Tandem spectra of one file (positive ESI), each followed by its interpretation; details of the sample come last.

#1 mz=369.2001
70.065 10 C4H8N+
91.054 16 C7H7+
142.048 8 C4H9NNaO3+
168.063 15 C6H11NNaO3+
207.111 12 C9H16N2NaO2+ (C7H14O4 lost)
250.142 24 C12H21NNaO3+ (C4H9NO3 lost)
268.153 100
307.201 44 C15H28N2NaO3+ (CH2O3 lost)
351.188 8 C16H28N2NaO5+ (H2O lost)
369.202 75 C16H30N2NaO6+ (precursor)
Annotation: Ion formula probably C16H30N2NaO6+. RT 4.8 min.

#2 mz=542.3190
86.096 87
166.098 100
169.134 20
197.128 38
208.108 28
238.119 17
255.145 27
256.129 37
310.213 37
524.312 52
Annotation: By mass alone: 169.134 C9H17N2O+, 166.098 C8H12N3O+, 86.096 C5H12N+. Commonly read as 86.096 (leucine or isoleucine immonium), though other structures fit. No confident formula. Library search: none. RT 4.7 min.

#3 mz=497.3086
86.096 32 C5H12N+
181.108 7 C8H13N4O+
193.109 4 C9H13N4O+
211.119 100 C9H15N4O2+
212.103 17 C9H14N3O3+
229.130 8 C9H17N4O3+
306.193 4
324.203 17 C15H26N5O3+ (C8H15NO3 lost)
479.297 23 C23H39N6O5+ (H2O lost)
497.308 10 C23H41N6O6+ (precursor)
Annotation: Ion formula probably C23H41N6O6+. RT 4.8 min.

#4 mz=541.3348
86.096 30 C5H12N+
99.091 5 C5H11N2+
129.102 3
237.135 5 C11H17N4O2+
238.119 4 C11H16N3O3+
255.145 100 C11H19N4O3+
256.129 22 C11H18N3O4+
368.230 20 C17H30N5O4+ (C8H15NO3 lost)
523.323 35 C25H43N6O6+ (H2O lost)
541.334 23 C25H45N6O7+ (precursor)
Annotation: C25H45N6O7+; most likely C25H44N6O7 as [M+H]+. No structure assigned. This scan alone may not settle the call. RT 4.4 min.

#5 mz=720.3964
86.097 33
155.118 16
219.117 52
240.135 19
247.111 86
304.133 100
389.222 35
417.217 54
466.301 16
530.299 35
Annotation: By mass alone: 155.118 C8H15N2O+, 86.097 C5H12N+. Commonly read as 86.097 (leucine or isoleucine immonium), though other structures fit. No confident formula. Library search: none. RT 4.4 min.

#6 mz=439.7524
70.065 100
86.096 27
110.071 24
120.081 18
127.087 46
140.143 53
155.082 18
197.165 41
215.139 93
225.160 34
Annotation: By mass alone: 155.082 C7H11N2O2+, 140.143 C9H18N+, 127.087 C6H11N2O+, 120.081 C8H10N+, 110.071 C5H8N3+, 86.096 C5H12N+, 70.065 C4H8N+. Commonly read as 120.081 (phenylalanine immonium), 110.071 (histidine immonium), 86.096 (leucine or isoleucine immonium), though other structures fit. No confident formula. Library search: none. RT 4.8 min.

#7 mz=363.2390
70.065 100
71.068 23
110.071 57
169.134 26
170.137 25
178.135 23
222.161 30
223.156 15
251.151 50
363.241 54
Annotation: By mass alone: 169.134 C9H17N2O+, 110.071 C5H8N3+, 70.065 C4H8N+. Commonly read as 110.071 (histidine immonium), 70.065 (proline immonium), though other structures fit. Candidate ion formulas, none certain: C19H31N4O3+, score 0.26. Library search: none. RT 3.9 min.

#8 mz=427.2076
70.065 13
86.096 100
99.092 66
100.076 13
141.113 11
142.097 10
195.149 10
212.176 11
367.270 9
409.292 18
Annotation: By mass alone: 142.097 C6H12N3O+, 141.113 C6H13N4+, 99.092 C5H11N2+, 86.096 C5H12N+, 70.065 C4H8N+. Commonly read as 86.096 (leucine or isoleucine immonium), though other structures fit. Candidate ion formulas, none certain: C19H28N6NaO4+, score 0.29. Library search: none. RT 4.0 min.

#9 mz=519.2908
84.081 3 C5H10N+
129.102 3 C6H13N2O+
204.075 5 C8H11N3NaO2+
221.101 4 C8H14N4NaO2+
251.113 3
308.195 39 C14H27N3NaO3+
471.269 22 C22H36N6NaO4+ (CH4O2 lost)
489.280 36 C22H38N6NaO5+ (CH2O lost)
489.357 3
519.289 100 C23H40N6NaO6+ (precursor)
Annotation: Ion formula probably C23H40N6NaO6+. RT 4.8 min.

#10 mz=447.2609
86.096 65 C5H12N+
132.081 13 C9H10N+
141.102 100 C7H13N2O+
159.092 48 C10H11N2+
170.060 17 C11H8NO+
181.109 16 C8H13N4O+
187.087 16 C11H11N2O+
272.176 31 C16H22N3O+ (C7H13NO4 lost)
300.171 19 C17H22N3O2+ (C6H13NO3 lost)
319.111 19
Annotation: C23H35N4O5+; most likely C23H34N4O5 as [M+H]+. No structure assigned. This scan alone may not settle the call. RT 4.7 min.

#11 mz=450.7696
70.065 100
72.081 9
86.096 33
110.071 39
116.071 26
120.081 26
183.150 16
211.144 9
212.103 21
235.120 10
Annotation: By mass alone: 120.081 C8H10N+, 116.071 C5H10NO2+, 110.071 C5H8N3+, 86.096 C5H12N+, 72.081 C4H10N+, 70.065 C4H8N+. Commonly read as 120.081 (phenylalanine immonium), 110.071 (histidine immonium), 86.096 (leucine or isoleucine immonium), though other structures fit. No confident formula. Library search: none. RT 4.1 min.

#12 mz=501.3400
86.096 100 C5H12N+
102.091 62 C5H12NO+
197.103 14 C8H13N4O2+
201.135 47 C8H17N4O2+
211.120 8 C9H15N4O2+
258.182 11 C12H24N3O3+
314.220 44
469.315 35 C22H41N6O5+ (CH4O lost)
483.330 22 C23H43N6O5+ (H2O lost)
501.342 28 C23H45N6O6+ (precursor)
Annotation: Ion formula probably C23H45N6O6+. RT 4.4 min.

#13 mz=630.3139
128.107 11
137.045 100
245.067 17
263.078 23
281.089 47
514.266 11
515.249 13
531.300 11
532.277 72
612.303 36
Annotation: Mass differences fit H2O to 612.303. No confident formula. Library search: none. RT 4.9 min.

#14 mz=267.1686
70.065 8 C4H8N+ (C8H16NNaO3 lost)
84.081 6 C5H10N+ (C7H14NNaO3 lost)
118.032 6
123.079 7 C6H12NaO+ (C6H12N2O2 lost)
124.086 6
125.068 15 C4H10N2NaO+ (C8H14O2 lost)
142.123 7 C8H16NO+ (C4H8NNaO2 lost)
147.058 7
167.079 14 C6H12N2NaO2+ (C6H12O lost)
267.168 100 C12H24N2NaO3+ (precursor)
Annotation: Ion formula probably C12H24N2NaO3+. RT 4.6 min.

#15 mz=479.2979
86.096 100 C5H12N+
120.081 22 C8H10N+
193.109 59 C9H13N4O+
199.180 15 C11H23N2O+
211.120 31
221.129 49
231.171 12
249.124 13
253.119 15
306.194 12
Annotation: C21H40N6NaO5+; most likely C21H40N6O5 as [M+Na]+. No structure assigned. This ion alone may not settle the call. RT 4.8 min.

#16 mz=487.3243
86.096 100 C5H12N+
128.107 12 C7H14NO+
136.087 34 C7H10N3+
160.097 30 C7H14NO3+
202.118 59 C8H16N3O3+
249.171 20 C13H21N4O+
277.166 29 C16H23NO3+•
298.177 9 C14H24N3O4+ (C8H19N3O2 lost)
315.203 24 C14H27N4O4+ (C8H16N2O2 lost)
487.323 74 C22H43N6O6+ (precursor)
Annotation: C22H43N6O6+; most likely C22H42N6O6 as [M+H]+. No structure assigned. RT 4.3 min.

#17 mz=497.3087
86.096 73 C5H12N+
181.109 73 C8H13N4O+
195.125 100 C9H15N4O+
196.109 26 C9H14N3O2+
211.120 16 C9H15N4O2+
294.194 15
308.210 22
449.290 17
463.305 20
481.312 20
Annotation: Ion formula probably C23H41N6O6+. This scan alone may not settle the call. RT 4.4 min.

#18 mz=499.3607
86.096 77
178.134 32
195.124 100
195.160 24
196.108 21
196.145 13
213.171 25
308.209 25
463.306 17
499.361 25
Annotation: By mass alone: 86.096 C5H12N+. Commonly read as 86.096 (leucine or isoleucine immonium), though other structures fit. No confident formula. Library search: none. RT 4.6 min.

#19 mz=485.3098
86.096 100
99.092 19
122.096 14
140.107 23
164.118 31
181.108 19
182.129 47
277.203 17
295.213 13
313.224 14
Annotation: By mass alone: 164.118 C9H14N3+, 140.107 C8H14NO+, 122.096 C8H12N+, 99.092 C5H11N2+, 86.096 C5H12N+. Commonly read as 86.096 (leucine or isoleucine immonium), though other structures fit. Candidate ion formulas, none certain: C22H41N6O6+, score 0.09. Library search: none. RT 4.5 min.

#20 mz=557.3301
86.096 68 C5H12N+
181.108 39 C8H13N4O+
193.108 13 C9H13N4O+
221.140 19 C11H17N4O+
271.141 100 C11H19N4O4+
272.125 28 C11H18N3O5+
294.194 12 C16H26N2O3+•
384.227 17 C22H30N3O3+ (C3H15N3O5 lost)
539.321 51 C25H43N6O7+ (H2O lost)
557.334 35 C25H45N6O8+ (precursor)
Annotation: Ion formula probably C25H45N6O8+. This ion alone may not settle the call. RT 4.7 min.

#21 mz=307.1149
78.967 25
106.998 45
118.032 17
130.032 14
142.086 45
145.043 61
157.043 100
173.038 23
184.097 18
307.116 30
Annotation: Candidate ion formulas, none certain: C12H23N2O3S2+, score 0.61. The first would be C12H22N2O3S2 as [M+H]+. If C12H23N2O3S2+: assigned ions: 184.097 C9H14NO3+, 173.038 C6H9N2O2S+, 157.043 C6H9N2OS+, 145.043 C5H9N2OS+, 142.086 C7H12NO2+, 130.032 C5H8NOS+, 118.032 C4H8NOS+, 106.998 C3H7S2+, 78.967 CH3S2+. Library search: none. RT 4.5 min.

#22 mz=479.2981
86.096 51 C5H12N+
120.080 23 C8H10N+
181.108 7 C8H13N4O+
193.108 6
199.181 15 C11H23N2O+
211.119 100 C9H15N4O2+
227.174 4
253.118 10 C12H17N2O4+
324.203 10 C15H26N5O3+ (C8H13NO2 lost)
479.299 16 C23H39N6O5+ (precursor)
Annotation: Ion formula probably C23H39N6O5+. This ion alone may not settle the call. RT 4.4 min.

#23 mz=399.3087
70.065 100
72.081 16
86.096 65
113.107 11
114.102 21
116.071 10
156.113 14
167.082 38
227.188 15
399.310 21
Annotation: By mass alone: 167.082 C8H11N2O2+, 116.071 C5H10NO2+, 114.102 C5H12N3+, 113.107 C6H13N2+, 86.096 C5H12N+, 72.081 C4H10N+, 70.065 C4H8N+. Commonly read as 86.096 (leucine or isoleucine immonium), 70.065 (proline immonium), though other structures fit. Candidate ion formulas, none certain: C19H39N6O3+, score 0.18. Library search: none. RT 4.5 min.

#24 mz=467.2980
86.096 30 C5H12N+
128.107 3
166.098 1
181.109 100 C8H13N4O+
182.093 14 C8H12N3O2+
199.119 2
249.172 5 C13H21N4O+
294.193 19 C14H24N5O2+ (C8H15NO3 lost)
449.287 17 C22H37N6O4+ (H2O lost)
467.298 5 C22H39N6O5+ (precursor)
Annotation: Ion formula probably C22H39N6O5+. RT 4.5 min.

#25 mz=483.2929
70.065 8 C4H8N+
86.097 44 C5H12N+
100.051 10 C3H6N3O+
116.071 11 C5H10NO2+
152.082 30 C7H10N3O+
179.093 6 C8H11N4O+
197.104 24 C8H13N4O2+
215.114 100 C8H15N4O3+
328.198 40 C14H26N5O4+ (C8H13NO2 lost)
483.292 19 C22H39N6O6+ (precursor)
Annotation: Ion formula probably C22H39N6O6+. RT 4.3 min.

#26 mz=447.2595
86.096 55 C5H12N+
87.099 15
99.091 24 C5H11N2+
140.068 13
233.126 11 C11H18N2NaO2+
237.121 15 C10H18N2NaO3+
251.136 34 C11H20N2NaO3+ (C10H16N2O2 lost)
304.200 40 C15H27N3NaO2+ (C6H9NO3 lost)
350.205 79 C16H29N3NaO4+ (C5H7NO lost)
447.258 100 C21H36N4NaO5+ (precursor)
Annotation: C21H36N4NaO5+; most likely C21H36N4O5 as [M+Na]+. No structure assigned. This ion alone may not settle the call. RT 3.9 min.

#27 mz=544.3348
86.096 34 C5H12N+
120.081 24 C8H10N+
183.149 86 C10H19N2O+
211.144 42 C11H19N2O2+
217.134 58 C13H17N2O+
245.129 33 C14H17N2O2+
300.193 100 C14H26N3O4+
397.247 17
409.294 18
427.304 36
Annotation: Ion formula probably C25H46N5O8+. RT 4.5 min.

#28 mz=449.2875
86.096 100 C5H12N+
120.081 89 C8H10N+
181.108 68 C8H13N4O+
189.123 35 C8H17N2O3+
199.181 6 C11H23N2O+
227.176 3
233.165 80 C14H21N2O+
261.160 26 C15H21N2O2+ (C5H17N4NaO2 lost)
294.193 8 C14H24N5O2+ (C6H14NNaO2 lost)
449.286 6 C20H38N6NaO4+ (precursor)
Annotation: [M+Na]+ of C20H38N6O4; a weak lead is leupeptin, CC(=O)NC(CC(C)C)C(=O)NC(CC(C)C)C(=O)NC(C=O)CCCNC(=N)N or something close to it. Class: Carboxylic acids and derivatives. This ion alone may not settle the call. RT 4.9 min.

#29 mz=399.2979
70.065 62 C4H8N+
86.096 100 C5H12N+
96.081 26 C6H10N+
113.107 79 C6H13N2+
114.091 6 C6H12NO+
127.087 89 C6H11N2O+
155.082 47 C7H11N2O2+
181.171 7 C11H21N2+
183.150 11 C10H19N2O+
226.192 9 C12H24N3O+ (C8H15NO3 lost)
Annotation: Ion formula probably C20H39N4O4+. RT 4.1 min.
Possible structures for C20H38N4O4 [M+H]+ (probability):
4% CC(=O)NC(CC(C)C)C(=O)NC(CC(C)C)C(=O)NC1CCCCNC1O
3% CC(=O)NC(CC(C)C)C(=O)NC(CC(C)C)C(=O)NC(C=O)CCCCN
3% CCC(C)C(NC(C)=O)C(=O)NC(CC(C)C)C(=O)NC(C=O)CCCCN
90% something else

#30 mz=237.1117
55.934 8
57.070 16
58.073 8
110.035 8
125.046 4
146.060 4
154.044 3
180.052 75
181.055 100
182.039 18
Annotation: By mass alone: 57.070 C4H9+. No confident formula. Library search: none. RT 4.9 min.

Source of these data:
Organism: Burkholderia
Mass spectrometer: Orbitrap ID-X
Study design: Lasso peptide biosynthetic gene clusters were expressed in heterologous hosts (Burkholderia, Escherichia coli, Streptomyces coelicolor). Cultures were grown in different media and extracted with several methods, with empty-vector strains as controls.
Run details: medium: M20; method: Orbitrap ID-X LC-MS/MS; extract: butanol
Title: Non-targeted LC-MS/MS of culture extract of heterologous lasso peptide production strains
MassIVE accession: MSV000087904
